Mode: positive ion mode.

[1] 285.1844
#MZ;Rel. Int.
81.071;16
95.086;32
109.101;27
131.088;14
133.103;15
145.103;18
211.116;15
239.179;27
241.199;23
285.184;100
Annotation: Mass differences fit CH2O2 to 239.179. Fragments with one fitting formula: 109.101 C8H13+, 95.086 C7H11+, 81.071 C6H9+. No formula scored well. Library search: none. RT = 3.5 min

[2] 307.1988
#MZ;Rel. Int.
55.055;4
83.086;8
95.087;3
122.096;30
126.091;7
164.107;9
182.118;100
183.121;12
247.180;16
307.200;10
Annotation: Ion formula probably C17H27N2O3+. RT = 3.6 min.
Assigned peaks: 83.086 C6H11+ | 122.096 C8H12N+ (C9H15NO3 lost) | 126.091 C7H12NO+ (C10H15NO2 lost) | 164.107 C10H14NO+ (C7H13NO2 lost) | 182.118 C10H16NO2+ (C7H11NO lost) | 247.180 C15H23N2O+ (C2H4O2 lost) | 307.200 precursor

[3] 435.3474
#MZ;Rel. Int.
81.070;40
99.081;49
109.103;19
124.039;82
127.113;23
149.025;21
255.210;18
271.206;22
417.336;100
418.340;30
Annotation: Ion formula probably C27H47O4+. This scan alone may not settle the call. Some main peaks are unassigned, so the spectrum may be mixed. RT = 3.4 min

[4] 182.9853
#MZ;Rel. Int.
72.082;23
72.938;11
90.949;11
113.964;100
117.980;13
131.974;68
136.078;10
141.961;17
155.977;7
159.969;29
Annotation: Reads as inorganic or metal-containing ion. RT = 3.5 min

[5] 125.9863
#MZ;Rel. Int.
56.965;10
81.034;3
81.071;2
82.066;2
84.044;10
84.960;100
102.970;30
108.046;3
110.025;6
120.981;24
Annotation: Probably not a sample metabolite as such: calcium adduct ion, CaC3H4NO2+. RT = 3.5 min

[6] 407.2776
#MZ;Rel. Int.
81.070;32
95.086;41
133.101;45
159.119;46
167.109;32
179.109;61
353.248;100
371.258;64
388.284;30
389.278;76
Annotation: Mass differences fit 2 H2O to 371.258, 3 H2O to 353.248. Fragments with one fitting formula: 133.101 C10H13+, 95.086 C7H11+, 81.070 C6H9+. No formula scored well. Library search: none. RT = 3.4 min

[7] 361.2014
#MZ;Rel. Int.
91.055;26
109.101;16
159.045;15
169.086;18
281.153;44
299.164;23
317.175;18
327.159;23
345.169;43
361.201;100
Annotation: The ion is C21H29O5+. RT = 3.5 min

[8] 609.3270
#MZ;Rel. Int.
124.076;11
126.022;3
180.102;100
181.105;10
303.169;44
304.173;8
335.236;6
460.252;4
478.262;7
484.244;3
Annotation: Likely formula C33H44N4O7 ([M+H]+, ion C33H45N4O7+). Likely class: Tetrapyrroles and derivatives. RT = 3.6 min.
Ranked candidates for C33H44N4O7 [M+H]+: CCC1=C(C)C(Cc2[nH]c(Cc3[nH]c(CC4NC(=O)C(C)=C4CCO)c(C)c3CCC(=O)O)c(CCC(=O)O)c2C)NC1=O 0.30 | CC=C1C(=O)NC(Cc2[nH]c(Cc3[nH]c(=CC4NC(=O)C(C)C4CC)c(=CO)c3CCC(=O)O)c(CCC(=O)O)c2C)C1C 0.04 | CCC1C(=O)NC(Cc2[nH]c(Cc3[nH]c(C=C4NC(=O)C(C)C4CC)c(C)c3CCC(=O)O)c(CCC(=O)O)c2C)C1=CO 0.04 | none of these 0.62
Assigned peaks: 124.076 C7H10NO+ | 180.102 C10H14NO2+ | 303.169 C17H23N2O3+ | 335.236 C24H31O+

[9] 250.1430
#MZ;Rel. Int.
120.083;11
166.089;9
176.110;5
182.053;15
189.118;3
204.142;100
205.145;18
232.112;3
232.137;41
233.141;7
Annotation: The ion is C14H20NO3+. This scan alone may not settle the call. Some main peaks are unassigned, so the spectrum may be mixed. RT = 3.6 min

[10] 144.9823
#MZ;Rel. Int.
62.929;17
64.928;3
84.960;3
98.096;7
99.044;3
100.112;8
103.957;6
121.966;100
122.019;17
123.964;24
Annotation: Reads as inorganic or metal-containing ion. RT = 3.6 min

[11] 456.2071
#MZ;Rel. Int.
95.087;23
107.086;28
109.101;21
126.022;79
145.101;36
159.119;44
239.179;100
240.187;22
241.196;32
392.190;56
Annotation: Mass differences fit CH2O2 + H2O to 392.190. Fragments with one fitting formula: 145.101 C11H13+, 109.101 C8H13+, 107.086 C8H11+. No formula scored well. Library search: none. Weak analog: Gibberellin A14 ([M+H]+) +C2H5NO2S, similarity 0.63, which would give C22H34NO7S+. RT = 3.5 min

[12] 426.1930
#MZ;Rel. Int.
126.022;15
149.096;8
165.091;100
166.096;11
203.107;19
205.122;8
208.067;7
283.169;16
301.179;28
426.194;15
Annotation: Likely formula C21H31NO6S ([M+H]+, ion C21H32NO6S+). RT = 3.4 min.
Assigned peaks: 126.022 C2H8NO3S+ | 149.096 C10H13O+ | 165.091 C10H13O2+ | 203.107 C13H15O2+ | 205.122 C13H17O2+ | 283.169 C19H23O2+ (C2H9NO4S lost) | 301.179 C19H25O3+ (C2H7NO3S lost) | 426.194 precursor

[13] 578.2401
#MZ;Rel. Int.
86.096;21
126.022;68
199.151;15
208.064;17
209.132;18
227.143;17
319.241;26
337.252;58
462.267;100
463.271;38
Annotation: Tentatively 3-Sulfocholyltaurine, CC(CCC(=O)NCCS(=O)(=O)O)C1CCC2C3C(O)CC4CC(OS(=O)(=O)O)CCC4(C)C3CC(O)C12C or a related isomer (C26H45NO10S2, [M+H-H2O]+). Likely class: Steroids and steroid derivatives. RT = 3.4 min.
Ranked candidates: 3-Sulfocholyltaurine, CC(CCC(=O)NCCS(=O)(=O)O)C1CCC2C3C(O)CC4CC(OS(=O)(=O)O)CCC4(C)C3CC(O)C12C as [M+H-H2O]+ 0.20 | CC(CCC(=O)NCCS(=O)(=O)O)C1CCC2C3C(OS(=O)(=O)O)CC4CC(O)CCC4(C)C3CC(O)C12C as [M+H-H2O]+ 0.07 | CC(CCC(=O)NCCS(=O)(=O)O)C1CCC2C3C(O)C=C4CC(OS(=O)(=O)O)CCC4(C)C3CCC12C as [M+H]+ 0.06 | none of these 0.67
Assigned peaks: 86.096 C5H12N+ | 126.022 C2H8NO3S+ | 199.151 C12H23S+ | 208.064 C7H14NO4S+ | 209.132 C16H17+ | 227.143 C16H19O+ | 319.241 C24H31+ | 337.252 C24H33O+

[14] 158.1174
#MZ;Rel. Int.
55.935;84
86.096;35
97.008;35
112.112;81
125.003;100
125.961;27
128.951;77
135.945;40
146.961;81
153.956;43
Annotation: Likely formula C8H15NO2 ([M+H]+, ion C8H16NO2+). Some main peaks are unassigned, so the spectrum may be mixed. RT = 3.4 min

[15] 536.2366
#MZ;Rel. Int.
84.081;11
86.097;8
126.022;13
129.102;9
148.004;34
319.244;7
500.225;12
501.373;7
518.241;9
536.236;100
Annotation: Fragments with one fitting formula: 86.097 C5H12N+, 84.081 C5H10N+. No formula scored well. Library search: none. RT = 3.4 min

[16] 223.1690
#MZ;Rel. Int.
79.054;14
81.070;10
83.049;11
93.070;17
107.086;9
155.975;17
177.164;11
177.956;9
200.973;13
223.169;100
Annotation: Likely formula C14H22O2 ([M+H]+, ion C14H23O2+). RT = 3.6 min.
Assigned peaks: 79.054 C6H7+ (C8H16O2 lost) | 81.070 C6H9+ (C8H14O2 lost) | 83.049 C5H7O+ (C9H16O lost) | 93.070 C7H9+ (C7H14O2 lost) | 107.086 C8H11+ (C6H12O2 lost) | 177.164 C13H21+ (CH2O2 lost) | 223.169 precursor

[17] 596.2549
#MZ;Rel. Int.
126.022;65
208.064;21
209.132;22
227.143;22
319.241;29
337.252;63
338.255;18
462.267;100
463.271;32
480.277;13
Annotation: Tentatively 3-Sulfocholyltaurine, CC(CCC(=O)NCCS(=O)(=O)O)C1CCC2C3C(O)CC4CC(OS(=O)(=O)O)CCC4(C)C3CC(O)C12C or a related isomer (C26H45NO10S2, [M+H]+). Likely class: Steroids and steroid derivatives. RT = 3.6 min.
Ranked candidates for C26H45NO10S2 [M+H]+: 3-Sulfocholyltaurine, CC(CCC(=O)NCCS(=O)(=O)O)C1CCC2C3C(O)CC4CC(OS(=O)(=O)O)CCC4(C)C3CC(O)C12C 0.40 | CC(CCC(=O)NCCS(=O)(=O)O)C1CCC2C3C(OS(=O)(=O)O)CC4CC(O)CCC4(C)C3CC(O)C12C 0.13 | CC(CCC(=O)NCCS(=O)(=O)O)C1CCC2C3C(OS(=O)(=O)O)C(O)C4CC(O)CCC4(C)C3CCC12C 0.06 | none of these 0.41
Assigned peaks: 126.022 C2H8NO3S+ | 208.064 C7H14NO4S+ | 209.132 C16H17+ | 227.143 C16H19O+ | 319.241 C24H31+ | 337.252 C24H33O+ | 462.267 C22H40NO9+ (C4H6OS2 lost)

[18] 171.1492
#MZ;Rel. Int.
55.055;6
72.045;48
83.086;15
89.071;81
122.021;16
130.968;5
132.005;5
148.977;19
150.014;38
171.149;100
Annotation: [M+H]+ of C9H18N2O; best candidate, uncertain: 3-Cyclohexyl-1,1-dimethylurea, CN(C)C(=O)NC1CCCCC1. Likely class: Organic carbonic acids and derivatives. RT = 3.6 min.
Ranked candidates for C9H18N2O [M+H]+: 3-Cyclohexyl-1,1-dimethylurea, CN(C)C(=O)NC1CCCCC1 0.63 | none of these 0.37
Assigned peaks: 55.055 C4H7+ (C5H12N2O lost) | 72.045 C3H6NO+ (C6H13N lost) | 83.086 C6H11+ (C3H8N2O lost) | 89.071 C3H9N2O+ (C6H10 lost) | 171.149 precursor

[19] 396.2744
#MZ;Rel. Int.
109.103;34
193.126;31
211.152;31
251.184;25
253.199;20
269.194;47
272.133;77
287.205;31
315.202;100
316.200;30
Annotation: The ion is C22H38NO5+. This scan alone may not settle the call. Some main peaks are unassigned, so the spectrum may be mixed. RT = 3.6 min

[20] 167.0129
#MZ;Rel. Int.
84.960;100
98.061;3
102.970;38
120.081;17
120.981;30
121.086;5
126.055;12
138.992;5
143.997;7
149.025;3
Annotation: Probably not a sample metabolite as such: calcium adduct ion, CaC5H7N2O2+. This scan alone may not settle the call. RT = 3.5 min

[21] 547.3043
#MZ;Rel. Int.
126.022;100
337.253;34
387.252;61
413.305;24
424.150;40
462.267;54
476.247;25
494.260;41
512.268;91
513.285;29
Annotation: Ion formula probably C26H47N2O8S+. Another ion of the same compound would help confirm this. RT = 3.4 min.
Assigned peaks: 126.022 C2H8NO3S+ | 387.252 C24H35O4+ (C2H12N2O4S lost) | 476.247 C26H38NO5S+ (H9NO3 lost) | 494.260 C26H40NO6S+ (2 H2O + NH3 lost) | 512.268 C26H42NO7S+ (H2O + NH3 lost)

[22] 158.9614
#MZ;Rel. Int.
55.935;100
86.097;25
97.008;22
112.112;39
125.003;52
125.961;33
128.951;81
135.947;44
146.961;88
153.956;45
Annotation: Reads as inorganic or metal-containing ion. RT = 3.5 min

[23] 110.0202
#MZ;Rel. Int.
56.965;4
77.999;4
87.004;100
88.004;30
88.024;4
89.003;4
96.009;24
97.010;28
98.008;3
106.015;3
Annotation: Probably not a sample metabolite as such: magnesium adduct ion, MgC2H4N3O+. This scan alone may not settle the call. RT = 3.5 min

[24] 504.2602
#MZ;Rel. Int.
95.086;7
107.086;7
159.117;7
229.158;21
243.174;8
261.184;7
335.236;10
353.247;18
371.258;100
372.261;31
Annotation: The ion is C24H42NO8S+. RT = 3.6 min

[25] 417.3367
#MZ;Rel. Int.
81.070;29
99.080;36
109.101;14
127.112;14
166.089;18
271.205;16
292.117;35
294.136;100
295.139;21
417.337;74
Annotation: The ion is C27H45O3+. This scan alone may not settle the call. RT = 3.5 min

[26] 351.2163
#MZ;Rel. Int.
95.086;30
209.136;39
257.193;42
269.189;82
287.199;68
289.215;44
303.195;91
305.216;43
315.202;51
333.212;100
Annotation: Mass differences fit CH2O2 + H2O to 287.199. Fragments with one fitting formula: 95.086 C7H11+. No formula scored well. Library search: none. RT = 3.5 min

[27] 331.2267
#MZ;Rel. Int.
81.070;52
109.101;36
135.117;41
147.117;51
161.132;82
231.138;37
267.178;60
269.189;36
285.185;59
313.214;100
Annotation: Mass differences fit C2H6O to 285.185. Fragments with one fitting formula: 161.132 C12H17+, 147.117 C11H15+, 135.117 C10H15+, 109.101 C8H13+, 81.070 C6H9+. No formula scored well. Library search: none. RT = 3.6 min

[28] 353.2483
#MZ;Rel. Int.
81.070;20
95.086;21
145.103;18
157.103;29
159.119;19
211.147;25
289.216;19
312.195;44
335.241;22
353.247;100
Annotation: Ion formula probably C24H33O2+. May be an in-source fragment. RT = 3.4 min

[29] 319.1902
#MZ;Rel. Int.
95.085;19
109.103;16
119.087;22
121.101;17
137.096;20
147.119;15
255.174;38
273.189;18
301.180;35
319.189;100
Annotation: The ion is C19H27O4+. RT = 3.5 min

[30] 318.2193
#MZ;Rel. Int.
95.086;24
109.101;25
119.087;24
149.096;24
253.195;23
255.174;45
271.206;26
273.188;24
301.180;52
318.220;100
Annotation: Formula candidates: C16H33NO3P+, score 0.67. Top candidate: [M+H]+ of C16H32NO3P. Under C16H33NO3P+: fragments: 109.101 C8H13+, 95.086 C7H11+. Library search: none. RT = 3.5 min

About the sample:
Source: Mus musculus
Acquired on: Q-Exactive
Preparation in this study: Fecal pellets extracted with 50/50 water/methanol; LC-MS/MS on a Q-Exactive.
Treatment: intermittent hypoxia (IHH)
Latitude and longitude as deposited: 32.84 N, 117.26 W
Time: collection 8
Genotype: LDLR knockout
Extract: 50/50 water/methanol
Material: feces
Cage: 2
Dose: 8 weeks
Medium: high-fat diet
Setting: In chamber
Study: Mouse Fecal Metabolites
Accession: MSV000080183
